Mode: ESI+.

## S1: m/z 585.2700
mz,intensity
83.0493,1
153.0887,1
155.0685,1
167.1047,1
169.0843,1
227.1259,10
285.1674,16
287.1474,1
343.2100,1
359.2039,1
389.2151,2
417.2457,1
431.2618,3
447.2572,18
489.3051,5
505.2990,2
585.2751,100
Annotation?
Candidate ion formulas, none certain: C27H46NaO10S+ (100% of fragment height). RT = 470 s

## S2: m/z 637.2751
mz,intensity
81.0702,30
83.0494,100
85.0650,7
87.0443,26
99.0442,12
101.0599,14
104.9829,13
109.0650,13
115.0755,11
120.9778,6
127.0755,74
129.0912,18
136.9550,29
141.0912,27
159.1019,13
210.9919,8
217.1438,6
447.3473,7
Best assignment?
By mass alone: 159.1019 C8H15O3+, 141.0912 C8H13O2+, 129.0912 C7H13O2+, 127.0755 C7H11O2+, 115.0755 C6H11O2+, 109.0650 C7H9O+, 101.0599 C5H9O2+, 99.0442 C5H7O2+, 87.0443 C4H7O2+, 85.0650 C5H9O+, 83.0494 C5H7O+, 81.0702 C6H9+. RT = 471 s

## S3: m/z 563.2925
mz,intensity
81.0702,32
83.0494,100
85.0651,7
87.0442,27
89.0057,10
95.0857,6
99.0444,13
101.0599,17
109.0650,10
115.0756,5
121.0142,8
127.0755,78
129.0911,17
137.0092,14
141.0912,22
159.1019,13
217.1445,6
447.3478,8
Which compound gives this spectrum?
By mass alone: 159.1019 C8H15O3+, 141.0912 C8H13O2+, 129.0911 C7H13O2+, 127.0755 C7H11O2+, 115.0756 C6H11O2+, 109.0650 C7H9O+, 101.0599 C5H9O2+, 99.0444 C5H7O2+, 95.0857 C7H11+, 87.0442 C4H7O2+, 85.0651 C5H9O+, 83.0494 C5H7O+, 81.0702 C6H9+. Candidate ion formulas, none certain: C24H43N4O11+ (92% of fragment height). RT = 471 s

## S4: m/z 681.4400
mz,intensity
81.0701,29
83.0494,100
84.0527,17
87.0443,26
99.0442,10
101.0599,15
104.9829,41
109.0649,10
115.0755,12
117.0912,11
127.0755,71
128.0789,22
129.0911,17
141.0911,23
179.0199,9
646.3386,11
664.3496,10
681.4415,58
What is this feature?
Ion C32H66NaO13+, likely [M+Na]+ of C32H66O13; structure open. This ion alone may not settle the call. RT = 472 s.
Peak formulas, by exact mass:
  81.0701 C6H9+
  83.0494 C5H7O+
  87.0443 C4H7O2+
  99.0442 C5H7O2+
  101.0599 C5H9O2+
  104.9829 C2HO5+
  109.0649 C7H9O+
  115.0755 C6H11O2+
  117.0912 C6H13O2+
  127.0755 C7H11O2+
  129.0911 C7H13O2+
  141.0911 C8H13O2+
  179.0199 C5H7O7+
  681.4415 C32H66NaO13+ (precursor)

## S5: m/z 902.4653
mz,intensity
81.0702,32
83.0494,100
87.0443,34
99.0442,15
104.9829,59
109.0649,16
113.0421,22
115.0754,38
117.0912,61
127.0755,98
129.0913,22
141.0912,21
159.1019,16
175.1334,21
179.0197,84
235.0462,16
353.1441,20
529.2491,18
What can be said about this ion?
By mass alone: 159.1019 C8H15O3+, 141.0912 C8H13O2+, 129.0913 C7H13O2+, 127.0755 C7H11O2+, 117.0912 C6H13O2+, 115.0754 C6H11O2+, 109.0649 C7H9O+, 99.0442 C5H7O2+, 87.0443 C4H7O2+, 83.0494 C5H7O+, 81.0702 C6H9+. RT = 473 s

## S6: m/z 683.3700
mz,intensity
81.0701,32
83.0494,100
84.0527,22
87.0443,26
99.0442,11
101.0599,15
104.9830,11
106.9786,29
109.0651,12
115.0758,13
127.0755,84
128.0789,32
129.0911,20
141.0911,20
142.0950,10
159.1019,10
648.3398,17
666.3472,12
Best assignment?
By mass alone: 159.1019 C8H15O3+, 141.0911 C8H13O2+, 129.0911 C7H13O2+, 127.0755 C7H11O2+, 115.0758 C6H11O2+, 109.0651 C7H9O+, 101.0599 C5H9O2+, 99.0442 C5H7O2+, 87.0443 C4H7O2+, 83.0494 C5H7O+, 81.0701 C6H9+. Candidate ion formulas, none certain: C41H51N2O7+ (68% of fragment height); C29H55N4O14+ (72% of fragment height). RT = 474 s

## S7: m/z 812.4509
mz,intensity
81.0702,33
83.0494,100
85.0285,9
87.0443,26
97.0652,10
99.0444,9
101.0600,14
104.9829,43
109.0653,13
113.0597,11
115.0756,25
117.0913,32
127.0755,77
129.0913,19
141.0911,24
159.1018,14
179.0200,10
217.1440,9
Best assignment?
By mass alone: 159.1018 C8H15O3+, 141.0911 C8H13O2+, 129.0913 C7H13O2+, 127.0755 C7H11O2+, 117.0913 C6H13O2+, 115.0756 C6H11O2+, 113.0597 C6H9O2+, 109.0653 C7H9O+, 101.0600 C5H9O2+, 99.0444 C5H7O2+, 97.0652 C6H9O+, 87.0443 C4H7O2+, 85.0285 C4H5O2+, 83.0494 C5H7O+, 81.0702 C6H9+. RT = 478 s

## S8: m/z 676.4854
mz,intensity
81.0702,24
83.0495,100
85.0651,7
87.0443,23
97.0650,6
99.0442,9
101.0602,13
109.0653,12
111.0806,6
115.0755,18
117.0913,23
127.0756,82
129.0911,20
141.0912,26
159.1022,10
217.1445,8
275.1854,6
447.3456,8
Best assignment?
Ion C32H70NO13+, likely [M+NH4]+ of C32H66O13; structure open. RT = 479 s.
Peak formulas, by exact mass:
  81.0702 C6H9+
  83.0495 C5H7O+
  85.0651 C5H9O+
  87.0443 C4H7O2+
  97.0650 C6H9O+
  99.0442 C5H7O2+
  101.0602 C5H9O2+
  109.0653 C7H9O+
  111.0806 C7H11O+
  115.0755 C6H11O2+
  117.0913 C6H13O2+
  127.0756 C7H11O2+
  129.0911 C7H13O2+
  141.0912 C8H13O2+
  159.1022 C8H15O3+
  217.1445 C11H21O4+
  275.1854 C14H27O5+

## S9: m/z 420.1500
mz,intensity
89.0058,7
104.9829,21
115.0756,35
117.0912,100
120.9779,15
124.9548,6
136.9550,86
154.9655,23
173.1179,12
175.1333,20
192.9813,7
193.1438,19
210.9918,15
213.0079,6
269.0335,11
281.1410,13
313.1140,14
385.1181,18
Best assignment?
By mass alone: 173.1179 C9H17O3+, 117.0912 C6H13O2+, 115.0756 C6H11O2+. RT = 482 s

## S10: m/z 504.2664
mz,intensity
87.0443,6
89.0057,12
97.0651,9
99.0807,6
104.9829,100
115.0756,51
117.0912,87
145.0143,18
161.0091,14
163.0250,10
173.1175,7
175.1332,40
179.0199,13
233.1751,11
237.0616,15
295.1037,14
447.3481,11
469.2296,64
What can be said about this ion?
Ion formula probably C21H46NO8S2+. RT = 484 s.
Peak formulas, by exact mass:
  87.0443 C4H7O2+
  89.0057 C3H5OS+
  97.0651 C6H9O+
  99.0807 C6H11O+
  115.0756 C6H11O2+
  117.0912 C6H13O2+
  173.1175 C9H17O3+
  175.1332 C9H19O3+
  233.1751 C12H25O4+
  469.2296 C21H41O7S2+ (loss of H2O + NH3)

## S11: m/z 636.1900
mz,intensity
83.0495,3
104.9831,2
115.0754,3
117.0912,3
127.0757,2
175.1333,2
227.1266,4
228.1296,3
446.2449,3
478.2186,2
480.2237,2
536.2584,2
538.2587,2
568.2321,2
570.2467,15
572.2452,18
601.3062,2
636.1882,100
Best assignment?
By mass alone: 127.0757 C7H11O2+, 117.0912 C6H13O2+, 115.0754 C6H11O2+, 83.0495 C5H7O+. RT = 491 s

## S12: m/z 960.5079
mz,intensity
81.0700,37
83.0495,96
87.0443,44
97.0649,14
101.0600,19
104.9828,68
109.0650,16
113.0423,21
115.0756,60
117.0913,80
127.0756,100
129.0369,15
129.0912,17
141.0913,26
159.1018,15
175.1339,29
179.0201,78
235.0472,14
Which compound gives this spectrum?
By mass alone: 159.1018 C8H15O3+, 141.0913 C8H13O2+, 129.0912 C7H13O2+, 127.0756 C7H11O2+, 117.0913 C6H13O2+, 115.0756 C6H11O2+, 109.0650 C7H9O+, 101.0600 C5H9O2+, 97.0649 C6H9O+, 87.0443 C4H7O2+, 83.0495 C5H7O+, 81.0700 C6H9+. RT = 499 s

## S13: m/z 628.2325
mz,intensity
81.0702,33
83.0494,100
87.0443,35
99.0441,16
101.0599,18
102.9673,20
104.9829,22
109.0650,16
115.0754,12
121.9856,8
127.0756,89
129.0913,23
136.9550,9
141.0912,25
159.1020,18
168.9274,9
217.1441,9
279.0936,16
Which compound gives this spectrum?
By mass alone: 159.1020 C8H15O3+, 141.0912 C8H13O2+, 129.0913 C7H13O2+, 127.0756 C7H11O2+, 115.0754 C6H11O2+, 109.0650 C7H9O+, 101.0599 C5H9O2+, 99.0441 C5H7O2+, 87.0443 C4H7O2+, 83.0494 C5H7O+, 81.0702 C6H9+. RT = 502 s

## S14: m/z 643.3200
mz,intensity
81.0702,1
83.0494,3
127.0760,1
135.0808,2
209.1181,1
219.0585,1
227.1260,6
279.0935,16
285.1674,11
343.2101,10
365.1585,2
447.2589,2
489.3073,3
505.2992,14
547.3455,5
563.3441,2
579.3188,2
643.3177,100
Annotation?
By mass alone: 135.0808 C9H11O+, 127.0760 C7H11O2+, 83.0494 C5H7O+, 81.0702 C6H9+. RT = 503 s

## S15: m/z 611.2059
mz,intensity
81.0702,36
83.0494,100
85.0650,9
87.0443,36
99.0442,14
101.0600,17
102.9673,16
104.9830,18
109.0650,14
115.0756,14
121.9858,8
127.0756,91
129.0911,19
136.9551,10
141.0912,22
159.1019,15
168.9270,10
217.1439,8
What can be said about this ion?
By mass alone: 159.1019 C8H15O3+, 141.0912 C8H13O2+, 129.0911 C7H13O2+, 127.0756 C7H11O2+, 115.0756 C6H11O2+, 109.0650 C7H9O+, 101.0600 C5H9O2+, 99.0442 C5H7O2+, 87.0443 C4H7O2+, 85.0650 C5H9O+, 83.0494 C5H7O+, 81.0702 C6H9+. RT = 507 s

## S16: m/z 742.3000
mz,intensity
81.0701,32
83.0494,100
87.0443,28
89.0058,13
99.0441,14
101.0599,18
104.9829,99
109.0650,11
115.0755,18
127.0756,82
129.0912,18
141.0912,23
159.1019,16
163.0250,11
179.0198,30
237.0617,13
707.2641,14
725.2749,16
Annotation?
Precursor loses NH3 to 725.2749, H2O + NH3 to 707.2641. By mass alone: 159.1019 C8H15O3+, 141.0912 C8H13O2+, 129.0912 C7H13O2+, 127.0756 C7H11O2+, 115.0755 C6H11O2+, 109.0650 C7H9O+, 101.0599 C5H9O2+, 99.0441 C5H7O2+, 87.0443 C4H7O2+, 83.0494 C5H7O+, 81.0701 C6H9+. Candidate ion formulas, none certain: C41H48N3O6S2+ (100% of fragment height). RT = 508 s

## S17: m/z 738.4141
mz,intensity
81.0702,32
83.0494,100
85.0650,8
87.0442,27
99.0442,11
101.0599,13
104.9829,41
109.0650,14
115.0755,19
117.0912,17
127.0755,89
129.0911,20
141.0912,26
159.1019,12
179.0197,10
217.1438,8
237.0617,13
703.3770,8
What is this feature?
By mass alone: 159.1019 C8H15O3+, 141.0912 C8H13O2+, 129.0911 C7H13O2+, 127.0755 C7H11O2+, 117.0912 C6H13O2+, 115.0755 C6H11O2+, 109.0650 C7H9O+, 101.0599 C5H9O2+, 99.0442 C5H7O2+, 87.0442 C4H7O2+, 85.0650 C5H9O+, 83.0494 C5H7O+, 81.0702 C6H9+. Candidate ion formulas, none certain: C35H61N3NaO12+ (100% of fragment height). RT = 509 s

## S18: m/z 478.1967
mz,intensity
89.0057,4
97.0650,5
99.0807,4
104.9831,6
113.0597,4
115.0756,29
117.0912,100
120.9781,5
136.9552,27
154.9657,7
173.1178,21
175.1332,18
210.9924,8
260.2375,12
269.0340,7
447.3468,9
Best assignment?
By mass alone: 173.1178 C9H17O3+, 117.0912 C6H13O2+, 115.0756 C6H11O2+. RT = 510 s

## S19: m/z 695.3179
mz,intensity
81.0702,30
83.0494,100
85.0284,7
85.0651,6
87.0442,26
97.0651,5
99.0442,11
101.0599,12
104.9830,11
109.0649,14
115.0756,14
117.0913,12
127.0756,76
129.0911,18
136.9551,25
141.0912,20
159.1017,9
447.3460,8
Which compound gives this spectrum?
By mass alone: 159.1017 C8H15O3+, 141.0912 C8H13O2+, 129.0911 C7H13O2+, 127.0756 C7H11O2+, 117.0913 C6H13O2+, 115.0756 C6H11O2+, 109.0649 C7H9O+, 101.0599 C5H9O2+, 99.0442 C5H7O2+, 97.0651 C6H9O+, 87.0442 C4H7O2+, 85.0651 C5H9O+, 85.0284 C4H5O2+, 83.0494 C5H7O+, 81.0702 C6H9+. RT = 515 s

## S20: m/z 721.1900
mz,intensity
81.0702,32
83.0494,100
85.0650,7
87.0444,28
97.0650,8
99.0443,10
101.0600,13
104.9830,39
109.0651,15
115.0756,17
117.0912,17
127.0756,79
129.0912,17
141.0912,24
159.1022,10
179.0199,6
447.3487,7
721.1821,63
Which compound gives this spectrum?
By mass alone: 159.1022 C8H15O3+, 141.0912 C8H13O2+, 129.0912 C7H13O2+, 127.0756 C7H11O2+, 117.0912 C6H13O2+, 115.0756 C6H11O2+, 109.0651 C7H9O+, 101.0600 C5H9O2+, 99.0443 C5H7O2+, 97.0650 C6H9O+, 87.0444 C4H7O2+, 85.0650 C5H9O+, 83.0494 C5H7O+, 81.0702 C6H9+. RT = 516 s

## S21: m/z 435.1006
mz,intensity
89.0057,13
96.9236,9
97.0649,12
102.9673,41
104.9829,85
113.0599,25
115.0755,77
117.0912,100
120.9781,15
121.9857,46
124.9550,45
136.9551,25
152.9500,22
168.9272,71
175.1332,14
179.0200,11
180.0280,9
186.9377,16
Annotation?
By mass alone: 117.0912 C6H13O2+, 115.0755 C6H11O2+, 113.0599 C6H9O2+, 97.0649 C6H9O+. RT = 521 s

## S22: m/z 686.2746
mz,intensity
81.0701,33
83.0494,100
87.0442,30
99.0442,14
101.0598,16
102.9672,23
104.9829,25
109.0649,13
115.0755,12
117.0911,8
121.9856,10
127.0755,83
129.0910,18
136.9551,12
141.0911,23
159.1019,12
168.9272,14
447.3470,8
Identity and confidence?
By mass alone: 159.1019 C8H15O3+, 141.0911 C8H13O2+, 129.0910 C7H13O2+, 127.0755 C7H11O2+, 117.0911 C6H13O2+, 115.0755 C6H11O2+, 109.0649 C7H9O+, 101.0598 C5H9O2+, 99.0442 C5H7O2+, 87.0442 C4H7O2+, 83.0494 C5H7O+, 81.0701 C6H9+. RT = 522 s

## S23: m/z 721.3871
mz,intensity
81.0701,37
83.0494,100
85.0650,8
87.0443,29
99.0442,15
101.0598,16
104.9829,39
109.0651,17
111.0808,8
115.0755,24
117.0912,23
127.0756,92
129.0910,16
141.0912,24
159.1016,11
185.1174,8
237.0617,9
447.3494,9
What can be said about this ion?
By mass alone: 159.1016 C8H15O3+, 141.0912 C8H13O2+, 129.0910 C7H13O2+, 127.0756 C7H11O2+, 117.0912 C6H13O2+, 115.0755 C6H11O2+, 111.0808 C7H11O+, 109.0651 C7H9O+, 101.0598 C5H9O2+, 99.0442 C5H7O2+, 87.0443 C4H7O2+, 85.0650 C5H9O+, 83.0494 C5H7O+, 81.0701 C6H9+. RT = 523 s

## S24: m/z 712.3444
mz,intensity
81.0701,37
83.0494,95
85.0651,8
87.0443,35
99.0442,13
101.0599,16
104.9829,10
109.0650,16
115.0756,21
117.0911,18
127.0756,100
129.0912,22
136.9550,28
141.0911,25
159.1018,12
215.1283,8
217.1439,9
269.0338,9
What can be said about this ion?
By mass alone: 159.1018 C8H15O3+, 141.0911 C8H13O2+, 129.0912 C7H13O2+, 127.0756 C7H11O2+, 117.0911 C6H13O2+, 115.0756 C6H11O2+, 109.0650 C7H9O+, 101.0599 C5H9O2+, 99.0442 C5H7O2+, 87.0443 C4H7O2+, 85.0651 C5H9O+, 83.0494 C5H7O+, 81.0701 C6H9+. RT = 527 s

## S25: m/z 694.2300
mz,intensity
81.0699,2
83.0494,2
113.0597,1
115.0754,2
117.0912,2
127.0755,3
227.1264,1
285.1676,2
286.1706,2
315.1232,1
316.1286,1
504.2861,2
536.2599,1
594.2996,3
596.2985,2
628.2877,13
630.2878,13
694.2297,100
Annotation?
By mass alone: 127.0755 C7H11O2+, 117.0912 C6H13O2+, 115.0754 C6H11O2+, 113.0597 C6H9O2+, 83.0494 C5H7O+, 81.0699 C6H9+. RT = 531 s

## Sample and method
Source given for the study: environmental samples
MS platform: Q Exactive
Preparation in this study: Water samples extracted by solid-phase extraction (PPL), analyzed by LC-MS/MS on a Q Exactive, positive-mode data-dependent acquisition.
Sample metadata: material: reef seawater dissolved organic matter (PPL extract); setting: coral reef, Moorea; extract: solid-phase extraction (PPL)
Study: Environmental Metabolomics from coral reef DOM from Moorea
